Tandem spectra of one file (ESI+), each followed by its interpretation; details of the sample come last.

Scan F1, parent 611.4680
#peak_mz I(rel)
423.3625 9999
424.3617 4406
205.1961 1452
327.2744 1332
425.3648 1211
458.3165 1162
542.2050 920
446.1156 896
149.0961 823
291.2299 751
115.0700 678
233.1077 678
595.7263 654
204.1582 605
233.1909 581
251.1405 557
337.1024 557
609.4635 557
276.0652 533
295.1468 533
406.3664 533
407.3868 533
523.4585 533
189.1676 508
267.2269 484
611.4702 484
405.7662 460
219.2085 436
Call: Ion C39H63O5+, likely [M+H]+ of C39H62O5; structure open. Class: Prenol lipids. A better scan would help confirm this. Retention time: 6.2 min.
Peak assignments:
423.3625 C30H47O+
407.3868 C27H51O2+
295.1468 C23H19+
291.2299 C19H31O2+
251.1405 C18H19O+
233.1909 C16H25O+
219.2085 C16H27+
205.1961 C15H25+
149.0961 C10H13O+

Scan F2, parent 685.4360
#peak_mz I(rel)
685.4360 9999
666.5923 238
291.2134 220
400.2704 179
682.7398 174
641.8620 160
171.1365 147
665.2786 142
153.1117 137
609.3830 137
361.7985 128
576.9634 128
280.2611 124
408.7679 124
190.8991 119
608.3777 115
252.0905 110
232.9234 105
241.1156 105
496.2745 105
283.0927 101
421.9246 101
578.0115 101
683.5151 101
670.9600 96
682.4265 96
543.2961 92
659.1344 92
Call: Ion formula C42H63NaO4P+; adduct and structure open. Another ion of the same compound would help confirm this. Retention time: 6.3 min.

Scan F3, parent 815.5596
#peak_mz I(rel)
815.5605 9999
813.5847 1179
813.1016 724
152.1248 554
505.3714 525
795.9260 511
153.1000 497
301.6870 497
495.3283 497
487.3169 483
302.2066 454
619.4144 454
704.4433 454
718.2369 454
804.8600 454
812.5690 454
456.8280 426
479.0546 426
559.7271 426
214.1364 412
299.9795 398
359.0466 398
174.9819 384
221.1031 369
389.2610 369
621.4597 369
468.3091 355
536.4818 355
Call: Tentative composition C46H81NaO8P+. Another ion of the same compound would help confirm this. Retention time: 6.3 min.

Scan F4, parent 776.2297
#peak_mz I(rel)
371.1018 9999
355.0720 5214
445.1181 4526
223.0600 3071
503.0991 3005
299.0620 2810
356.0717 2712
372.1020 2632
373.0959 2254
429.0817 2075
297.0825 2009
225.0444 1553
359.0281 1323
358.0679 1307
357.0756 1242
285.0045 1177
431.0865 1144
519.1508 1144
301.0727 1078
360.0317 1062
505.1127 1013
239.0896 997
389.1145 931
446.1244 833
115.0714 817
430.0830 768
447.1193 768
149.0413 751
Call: Reads as siloxane background ion. A better scan would help confirm this. Retention time: 6.4 min.

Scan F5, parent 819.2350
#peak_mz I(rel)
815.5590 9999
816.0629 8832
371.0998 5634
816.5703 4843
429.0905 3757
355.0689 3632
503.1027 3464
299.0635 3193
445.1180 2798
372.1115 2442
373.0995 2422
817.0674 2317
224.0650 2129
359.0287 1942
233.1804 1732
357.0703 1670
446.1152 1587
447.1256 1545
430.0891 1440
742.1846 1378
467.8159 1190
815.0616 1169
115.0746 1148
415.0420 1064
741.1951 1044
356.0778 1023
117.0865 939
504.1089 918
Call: Reads as siloxane background ion. A better scan would help confirm this. Retention time: 6.4 min.

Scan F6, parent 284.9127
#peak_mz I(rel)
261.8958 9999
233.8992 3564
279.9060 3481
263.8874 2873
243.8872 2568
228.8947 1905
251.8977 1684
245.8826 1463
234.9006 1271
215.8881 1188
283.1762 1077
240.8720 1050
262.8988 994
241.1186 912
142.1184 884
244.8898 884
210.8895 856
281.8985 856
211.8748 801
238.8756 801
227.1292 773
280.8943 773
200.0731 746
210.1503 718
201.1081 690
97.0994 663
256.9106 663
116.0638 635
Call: Reads as inorganic or metal-containing ion. Retention time: 6.5 min.

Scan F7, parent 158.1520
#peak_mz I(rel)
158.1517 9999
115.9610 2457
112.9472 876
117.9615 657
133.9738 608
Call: Reads as inorganic or metal-containing ion. A better scan would help confirm this. Retention time: 6.6 min.

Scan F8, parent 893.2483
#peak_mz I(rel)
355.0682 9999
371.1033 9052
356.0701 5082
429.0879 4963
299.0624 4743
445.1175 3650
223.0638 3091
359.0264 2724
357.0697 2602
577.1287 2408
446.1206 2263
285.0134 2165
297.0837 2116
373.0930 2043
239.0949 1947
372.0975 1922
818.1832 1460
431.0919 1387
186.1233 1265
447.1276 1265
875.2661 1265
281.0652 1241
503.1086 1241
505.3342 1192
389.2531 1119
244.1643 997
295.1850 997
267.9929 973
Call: Reads as siloxane background ion. A better scan would help confirm this. Retention time: 6.8 min.

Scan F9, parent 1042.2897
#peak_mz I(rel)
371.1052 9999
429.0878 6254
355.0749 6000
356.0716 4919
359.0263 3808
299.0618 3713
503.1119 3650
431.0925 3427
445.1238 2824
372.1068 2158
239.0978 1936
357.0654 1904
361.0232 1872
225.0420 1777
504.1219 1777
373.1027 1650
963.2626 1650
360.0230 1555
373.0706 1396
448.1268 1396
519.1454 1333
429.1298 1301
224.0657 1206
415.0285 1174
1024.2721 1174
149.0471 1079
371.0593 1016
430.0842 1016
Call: Reads as siloxane background ion. Retention time: 6.8 min.

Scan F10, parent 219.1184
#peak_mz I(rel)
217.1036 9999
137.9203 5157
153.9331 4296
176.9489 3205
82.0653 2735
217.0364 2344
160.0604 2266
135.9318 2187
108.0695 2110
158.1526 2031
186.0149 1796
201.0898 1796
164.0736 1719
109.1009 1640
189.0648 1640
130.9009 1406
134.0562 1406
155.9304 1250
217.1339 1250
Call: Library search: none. Formula: undetermined. By mass alone: 109.1009 C8H13+, 82.0653 C5H8N+. Retention time: 6.8 min.

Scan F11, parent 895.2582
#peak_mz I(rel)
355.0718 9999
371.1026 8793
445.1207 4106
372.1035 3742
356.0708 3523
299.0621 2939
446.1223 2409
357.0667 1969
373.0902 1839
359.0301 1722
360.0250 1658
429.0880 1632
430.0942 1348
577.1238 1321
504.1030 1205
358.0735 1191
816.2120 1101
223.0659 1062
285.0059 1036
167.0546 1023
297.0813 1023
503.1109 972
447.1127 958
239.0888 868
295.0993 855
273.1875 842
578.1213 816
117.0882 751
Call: Reads as siloxane background ion. Retention time: 6.8 min.

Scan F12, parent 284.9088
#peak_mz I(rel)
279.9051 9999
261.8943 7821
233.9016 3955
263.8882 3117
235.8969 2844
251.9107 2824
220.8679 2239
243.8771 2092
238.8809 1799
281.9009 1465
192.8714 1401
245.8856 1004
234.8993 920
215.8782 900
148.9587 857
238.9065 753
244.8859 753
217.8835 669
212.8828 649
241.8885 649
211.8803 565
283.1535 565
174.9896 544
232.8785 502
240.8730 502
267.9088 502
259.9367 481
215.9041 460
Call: Reads as inorganic or metal-containing ion. Retention time: 6.9 min.

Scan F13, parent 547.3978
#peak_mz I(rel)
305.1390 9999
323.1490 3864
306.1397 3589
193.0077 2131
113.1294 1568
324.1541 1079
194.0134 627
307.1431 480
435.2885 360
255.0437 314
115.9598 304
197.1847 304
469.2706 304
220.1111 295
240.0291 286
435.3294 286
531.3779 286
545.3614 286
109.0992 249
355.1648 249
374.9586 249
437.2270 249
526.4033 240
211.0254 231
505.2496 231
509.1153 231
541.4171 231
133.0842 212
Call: Ion C33H55O6+, likely [M+H]+ of C33H54O6; structure open. A better scan would help confirm this. Retention time: 7.2 min.
Chance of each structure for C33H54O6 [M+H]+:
30% Tris(2-ethylhexyl)trimellitate, CCCCC(CC)COC(=O)c1ccc(C(=O)OCC(CC)CCCC)c(C(=O)OCC(CC)CCCC)c1
11% trioctyl benzene-1,2,4-tricarboxylate, CCCCCCCCOC(=O)c1ccc(C(=O)OCCCCCCCC)c(C(=O)OCCCCCCCC)c1
8% tris(2-methylheptyl) benzene-1,2,4-tricarboxylate, CCCCCC(C)COC(=O)c1ccc(C(=O)OCC(C)CCCCC)c(C(=O)OCC(C)CCCCC)c1
3% CCCCCC(C)COC(=O)c1ccc(C(=O)OCCC(C)CCCC)c(C(=O)OCCCCC(C)CC)c1
48% other
Peak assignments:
323.1490 C17H23O6+
305.1390 C17H21O5+

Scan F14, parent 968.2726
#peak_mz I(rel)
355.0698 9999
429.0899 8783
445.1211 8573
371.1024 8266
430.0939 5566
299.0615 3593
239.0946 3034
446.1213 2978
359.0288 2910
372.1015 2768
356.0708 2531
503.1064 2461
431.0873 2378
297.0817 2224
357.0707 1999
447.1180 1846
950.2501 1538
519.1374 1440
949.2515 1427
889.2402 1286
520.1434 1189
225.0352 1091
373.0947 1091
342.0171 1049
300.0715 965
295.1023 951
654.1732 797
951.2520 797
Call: Reads as siloxane background ion. Retention time: 7.3 min.

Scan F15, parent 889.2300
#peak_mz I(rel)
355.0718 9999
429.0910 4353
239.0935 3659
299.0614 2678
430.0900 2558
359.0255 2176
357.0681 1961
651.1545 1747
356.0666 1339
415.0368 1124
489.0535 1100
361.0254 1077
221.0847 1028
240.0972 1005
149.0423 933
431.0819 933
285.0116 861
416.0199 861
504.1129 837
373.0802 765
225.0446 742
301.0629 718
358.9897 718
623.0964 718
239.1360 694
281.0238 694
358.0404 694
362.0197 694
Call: Reads as siloxane background ion. Retention time: 7.3 min.

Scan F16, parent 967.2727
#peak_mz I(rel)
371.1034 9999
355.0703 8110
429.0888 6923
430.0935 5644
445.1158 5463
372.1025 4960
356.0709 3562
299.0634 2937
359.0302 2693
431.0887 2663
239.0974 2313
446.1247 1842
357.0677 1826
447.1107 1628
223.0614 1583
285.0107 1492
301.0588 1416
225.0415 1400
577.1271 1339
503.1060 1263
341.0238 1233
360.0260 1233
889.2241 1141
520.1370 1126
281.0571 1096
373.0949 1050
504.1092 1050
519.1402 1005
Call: Reads as siloxane background ion. A better scan would help confirm this. Retention time: 7.3 min.

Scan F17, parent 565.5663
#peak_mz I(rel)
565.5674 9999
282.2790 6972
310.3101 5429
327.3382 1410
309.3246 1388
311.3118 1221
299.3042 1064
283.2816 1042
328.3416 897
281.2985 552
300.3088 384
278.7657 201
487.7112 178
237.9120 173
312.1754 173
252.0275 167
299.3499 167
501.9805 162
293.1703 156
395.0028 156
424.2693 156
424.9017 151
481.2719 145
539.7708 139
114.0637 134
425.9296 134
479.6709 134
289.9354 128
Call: Likely N-[2-(hexadecanoylamino)ethyl]octadecanamide, CCCCCCCCCCCCCCCCCC(=O)NCCNC(=O)CCCCCCCCCCCCCCC or a close isomer (C36H72N2O2, [M+H]+). Retention time: 7.3 min.
Chance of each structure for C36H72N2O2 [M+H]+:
72% N-[2-(hexadecanoylamino)ethyl]octadecanamide, CCCCCCCCCCCCCCCCCC(=O)NCCNC(=O)CCCCCCCCCCCCCCC
28% other
Peak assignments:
565.5674 C36H73N2O2+ (precursor)
327.3382 C20H43N2O+
310.3101 C20H40NO+
309.3246 C20H41N2+
299.3042 C18H39N2O+
282.2790 C18H36NO+

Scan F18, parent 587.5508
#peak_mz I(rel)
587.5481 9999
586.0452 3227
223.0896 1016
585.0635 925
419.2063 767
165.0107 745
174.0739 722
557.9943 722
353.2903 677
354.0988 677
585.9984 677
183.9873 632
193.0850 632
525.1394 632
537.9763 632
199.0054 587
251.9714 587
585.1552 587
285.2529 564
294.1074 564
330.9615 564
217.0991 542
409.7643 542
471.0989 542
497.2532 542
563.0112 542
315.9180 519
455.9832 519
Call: Ion formula C36H72N2NaO2+; adduct and structure open. Another ion of the same compound would help confirm this. Retention time: 7.3 min.

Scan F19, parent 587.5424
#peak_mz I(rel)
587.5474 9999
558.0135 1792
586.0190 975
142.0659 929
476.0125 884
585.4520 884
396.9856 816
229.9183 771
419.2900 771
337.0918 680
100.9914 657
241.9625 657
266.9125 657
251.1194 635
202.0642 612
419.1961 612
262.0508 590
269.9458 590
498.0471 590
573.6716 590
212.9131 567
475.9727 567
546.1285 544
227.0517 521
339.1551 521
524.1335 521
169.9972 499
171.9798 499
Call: Ion formula C36H72N2NaO2+; adduct and structure open. Another ion of the same compound would help confirm this. Retention time: 7.4 min.

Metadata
Sample origin: Homo sapiens
MS platform: maXis
Sample: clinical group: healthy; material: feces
Dataset: DrugMetabolism
Accession: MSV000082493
